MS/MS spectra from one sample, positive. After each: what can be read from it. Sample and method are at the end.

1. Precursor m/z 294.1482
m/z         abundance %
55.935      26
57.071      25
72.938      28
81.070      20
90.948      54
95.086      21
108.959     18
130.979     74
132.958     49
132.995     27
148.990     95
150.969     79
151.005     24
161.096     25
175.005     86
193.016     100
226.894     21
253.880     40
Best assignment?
Fragments with one fitting formula: 95.086 C7H11+, 81.070 C6H9+. Eluted at 1493 s.

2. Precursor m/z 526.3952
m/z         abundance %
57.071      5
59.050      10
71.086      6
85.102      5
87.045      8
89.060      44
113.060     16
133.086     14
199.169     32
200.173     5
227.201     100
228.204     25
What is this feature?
Fragments with one fitting formula: 113.060 C6H9O2+, 89.060 C4H9O2+, 87.045 C4H7O2+, 85.102 C6H13+, 71.086 C5H11+, 59.050 C3H7O+, 57.071 C4H9+. Possible markers: 89.060 (polyethylene glycol unit). Eluted at 1494 s.

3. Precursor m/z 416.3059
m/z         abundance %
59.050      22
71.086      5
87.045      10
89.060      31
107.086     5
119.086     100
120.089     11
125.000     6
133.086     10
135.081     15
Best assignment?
Fragments with one fitting formula: 119.086 C9H11+, 107.086 C8H11+, 89.060 C4H9O2+, 87.045 C4H7O2+, 59.050 C3H7O+. Possible markers: 89.060 (polyethylene glycol unit). Eluted at 1494 s.

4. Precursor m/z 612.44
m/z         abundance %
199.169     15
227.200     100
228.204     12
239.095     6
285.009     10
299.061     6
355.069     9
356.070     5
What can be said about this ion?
Tentative composition C31H63O11+. What was isolated is the M+1 isotope of that ion. Eluted at 1494 s.

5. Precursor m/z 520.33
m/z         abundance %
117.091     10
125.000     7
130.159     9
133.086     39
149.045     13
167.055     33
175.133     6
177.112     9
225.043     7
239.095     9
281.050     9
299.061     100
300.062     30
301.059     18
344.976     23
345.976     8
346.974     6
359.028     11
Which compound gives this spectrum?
Reads as siloxane background ion. (p = 0.95). Eluted at 1495 s.

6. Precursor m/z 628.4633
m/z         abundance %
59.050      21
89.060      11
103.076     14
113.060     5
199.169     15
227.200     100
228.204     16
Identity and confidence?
Fragments with one fitting formula: 103.076 C5H11O2+, 89.060 C4H9O2+, 59.050 C3H7O+. Eluted at 1495 s.

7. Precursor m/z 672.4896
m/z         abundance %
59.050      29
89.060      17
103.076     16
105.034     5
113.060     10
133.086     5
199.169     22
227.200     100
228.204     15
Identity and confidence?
Fragments with one fitting formula: 113.060 C6H9O2+, 103.076 C5H11O2+, 89.060 C4H9O2+, 59.050 C3H7O+. Possible markers: 89.060 (polyethylene glycol unit). Eluted at 1495 s.

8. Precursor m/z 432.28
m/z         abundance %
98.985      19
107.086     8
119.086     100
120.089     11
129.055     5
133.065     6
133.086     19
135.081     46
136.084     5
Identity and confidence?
Fragments with one fitting formula: 133.065 C9H9O+, 119.086 C9H11+, 107.086 C8H11+. Eluted at 1495 s.

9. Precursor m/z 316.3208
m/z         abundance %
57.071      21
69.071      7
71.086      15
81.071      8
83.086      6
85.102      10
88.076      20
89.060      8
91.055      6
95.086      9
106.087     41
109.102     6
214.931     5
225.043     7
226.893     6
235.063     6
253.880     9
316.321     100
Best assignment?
Fragments with one fitting formula: 109.102 C8H13+, 106.087 C4H12NO2+, 95.086 C7H11+, 91.055 C7H7+, 89.060 C4H9O2+, 88.076 C4H10NO+, 85.102 C6H13+, 83.086 C6H11+, 81.071 C6H9+, 71.086 C5H11+, 69.071 C5H9+. Possible markers: 89.060 (polyethylene glycol unit). Eluted at 1496 s.

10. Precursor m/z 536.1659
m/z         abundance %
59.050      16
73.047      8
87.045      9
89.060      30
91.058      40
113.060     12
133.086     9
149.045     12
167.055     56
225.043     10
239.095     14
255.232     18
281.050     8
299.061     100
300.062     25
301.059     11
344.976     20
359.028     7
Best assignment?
Reads as siloxane background ion. (p = 0.95). Eluted at 1496 s.

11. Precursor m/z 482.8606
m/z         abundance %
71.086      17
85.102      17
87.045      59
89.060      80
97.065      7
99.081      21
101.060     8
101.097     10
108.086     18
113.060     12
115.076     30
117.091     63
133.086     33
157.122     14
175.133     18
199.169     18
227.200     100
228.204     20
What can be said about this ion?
Fragments with one fitting formula: 117.091 C6H13O2+, 115.076 C6H11O2+, 113.060 C6H9O2+, 101.097 C6H13O+, 101.060 C5H9O2+, 99.081 C6H11O+, 97.065 C6H9O+, 89.060 C4H9O2+, 87.045 C4H7O2+, 85.102 C6H13+, 71.086 C5H11+. Possible markers: 89.060 (polyethylene glycol unit). Eluted at 1497 s.

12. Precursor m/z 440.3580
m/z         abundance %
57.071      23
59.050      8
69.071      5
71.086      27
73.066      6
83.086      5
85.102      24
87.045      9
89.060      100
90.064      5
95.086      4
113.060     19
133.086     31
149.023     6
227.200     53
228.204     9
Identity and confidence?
Fragments with one fitting formula: 113.060 C6H9O2+, 89.060 C4H9O2+, 87.045 C4H7O2+, 85.102 C6H13+, 73.066 C4H9O+, 71.086 C5H11+, 59.050 C3H7O+. Possible markers: 89.060 (polyethylene glycol unit). Eluted at 1497 s.

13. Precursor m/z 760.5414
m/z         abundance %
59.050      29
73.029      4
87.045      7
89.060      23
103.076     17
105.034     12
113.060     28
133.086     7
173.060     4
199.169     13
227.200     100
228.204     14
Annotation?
Fragments with one fitting formula: 113.060 C6H9O2+, 103.076 C5H11O2+, 89.060 C4H9O2+, 87.045 C4H7O2+, 59.050 C3H7O+. Possible markers: 89.060 (polyethylene glycol unit). Eluted at 1497 s.

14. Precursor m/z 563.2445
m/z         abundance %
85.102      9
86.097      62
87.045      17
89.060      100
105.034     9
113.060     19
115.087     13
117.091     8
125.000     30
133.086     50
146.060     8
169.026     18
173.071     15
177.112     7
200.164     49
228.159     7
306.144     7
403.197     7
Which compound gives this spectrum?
Fragments with one fitting formula: 117.091 C6H13O2+, 115.087 C5H11N2O+, 113.060 C6H9O2+, 89.060 C4H9O2+, 87.045 C4H7O2+, 86.097 C5H12N+, 85.102 C6H13+. Possible markers: 89.060 (polyethylene glycol unit), 86.097 (leucine or isoleucine immonium). Eluted at 1498 s.

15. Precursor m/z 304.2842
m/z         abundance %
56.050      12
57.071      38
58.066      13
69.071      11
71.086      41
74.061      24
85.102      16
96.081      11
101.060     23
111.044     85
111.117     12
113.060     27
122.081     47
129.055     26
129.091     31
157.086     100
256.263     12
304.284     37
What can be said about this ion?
Fragments with one fitting formula: 122.081 C4H12NO3+, 101.060 C5H9O2+, 96.081 C6H10N+, 85.102 C6H13+, 74.061 C3H8NO+, 71.086 C5H11+, 69.071 C5H9+, 58.066 C3H8N+. Eluted at 1498 s.

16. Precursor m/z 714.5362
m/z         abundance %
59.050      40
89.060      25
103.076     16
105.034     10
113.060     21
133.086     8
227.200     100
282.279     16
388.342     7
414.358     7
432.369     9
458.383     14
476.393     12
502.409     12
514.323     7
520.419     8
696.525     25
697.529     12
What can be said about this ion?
Fragments with one fitting formula: 113.060 C6H9O2+, 103.076 C5H11O2+, 89.060 C4H9O2+, 59.050 C3H7O+. Possible markers: 89.060 (polyethylene glycol unit). Eluted at 1498 s.

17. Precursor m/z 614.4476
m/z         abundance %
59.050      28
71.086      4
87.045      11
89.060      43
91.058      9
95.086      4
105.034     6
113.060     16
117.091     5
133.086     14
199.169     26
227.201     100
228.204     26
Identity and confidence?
Fragments with one fitting formula: 113.060 C6H9O2+, 89.060 C4H9O2+, 87.045 C4H7O2+, 59.050 C3H7O+. Possible markers: 89.060 (polyethylene glycol unit). Eluted at 1498 s.

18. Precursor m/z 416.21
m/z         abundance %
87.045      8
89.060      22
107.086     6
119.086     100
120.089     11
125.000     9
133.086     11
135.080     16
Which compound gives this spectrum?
Fragments with one fitting formula: 119.086 C9H11+, 107.086 C8H11+, 89.060 C4H9O2+, 87.045 C4H7O2+. Possible markers: 89.060 (polyethylene glycol unit). Eluted at 1499 s.

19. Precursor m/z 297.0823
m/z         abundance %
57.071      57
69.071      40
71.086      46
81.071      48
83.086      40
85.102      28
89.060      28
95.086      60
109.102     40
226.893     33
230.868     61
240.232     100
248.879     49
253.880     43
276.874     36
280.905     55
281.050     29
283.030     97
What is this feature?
Fragments with one fitting formula: 95.086 C7H11+, 89.060 C4H9O2+, 85.102 C6H13+, 83.086 C6H11+, 81.071 C6H9+, 71.086 C5H11+, 69.071 C5H9+. Possible markers: 89.060 (polyethylene glycol unit). Eluted at 1500 s.

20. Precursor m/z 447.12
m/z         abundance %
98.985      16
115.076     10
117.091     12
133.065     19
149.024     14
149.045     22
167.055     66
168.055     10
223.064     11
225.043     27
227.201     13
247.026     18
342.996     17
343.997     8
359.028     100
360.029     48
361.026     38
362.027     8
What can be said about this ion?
Fragments with one fitting formula: 117.091 C6H13O2+, 115.076 C6H11O2+. Eluted at 1500 s.

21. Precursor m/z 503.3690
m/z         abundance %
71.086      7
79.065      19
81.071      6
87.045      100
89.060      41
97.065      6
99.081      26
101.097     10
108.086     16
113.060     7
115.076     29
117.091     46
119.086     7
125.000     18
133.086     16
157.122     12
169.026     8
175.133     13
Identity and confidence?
Fragments with one fitting formula: 119.086 C9H11+, 117.091 C6H13O2+, 115.076 C6H11O2+, 113.060 C6H9O2+, 101.097 C6H13O+, 99.081 C6H11O+, 97.065 C6H9O+, 89.060 C4H9O2+, 87.045 C4H7O2+, 81.071 C6H9+, 71.086 C5H11+. Possible markers: 89.060 (polyethylene glycol unit). Eluted at 1501 s.

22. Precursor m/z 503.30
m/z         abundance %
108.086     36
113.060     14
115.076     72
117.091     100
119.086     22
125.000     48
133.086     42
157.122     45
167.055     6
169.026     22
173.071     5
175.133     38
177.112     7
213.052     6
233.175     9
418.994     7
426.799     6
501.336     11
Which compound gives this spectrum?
Fragments with one fitting formula: 119.086 C9H11+, 117.091 C6H13O2+, 115.076 C6H11O2+, 113.060 C6H9O2+. Eluted at 1502 s.

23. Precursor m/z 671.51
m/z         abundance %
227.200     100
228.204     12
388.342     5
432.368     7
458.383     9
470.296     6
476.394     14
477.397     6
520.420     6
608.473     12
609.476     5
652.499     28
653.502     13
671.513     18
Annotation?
Not annotated. Eluted at 1502 s.

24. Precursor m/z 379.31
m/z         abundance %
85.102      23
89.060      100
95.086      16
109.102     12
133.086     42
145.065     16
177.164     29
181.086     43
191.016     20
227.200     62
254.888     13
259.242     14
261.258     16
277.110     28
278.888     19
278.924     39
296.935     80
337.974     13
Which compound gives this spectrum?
Fragments with one fitting formula: 109.102 C8H13+, 95.086 C7H11+, 89.060 C4H9O2+, 85.102 C6H13+. Possible markers: 89.060 (polyethylene glycol unit). Eluted at 1503 s.

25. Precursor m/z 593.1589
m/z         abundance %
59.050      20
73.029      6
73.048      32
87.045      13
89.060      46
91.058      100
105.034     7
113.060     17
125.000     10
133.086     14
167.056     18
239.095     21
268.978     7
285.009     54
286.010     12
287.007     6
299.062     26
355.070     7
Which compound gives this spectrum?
Fragments with one fitting formula: 113.060 C6H9O2+, 89.060 C4H9O2+, 87.045 C4H7O2+, 73.029 C3H5O2+, 59.050 C3H7O+. Possible markers: 89.060 (polyethylene glycol unit). Eluted at 1504 s.

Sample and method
Organism: Theonella swinhoei
MS platform: Q Exactive
Strain: yellow chemotype
Material: whole sponge
Study: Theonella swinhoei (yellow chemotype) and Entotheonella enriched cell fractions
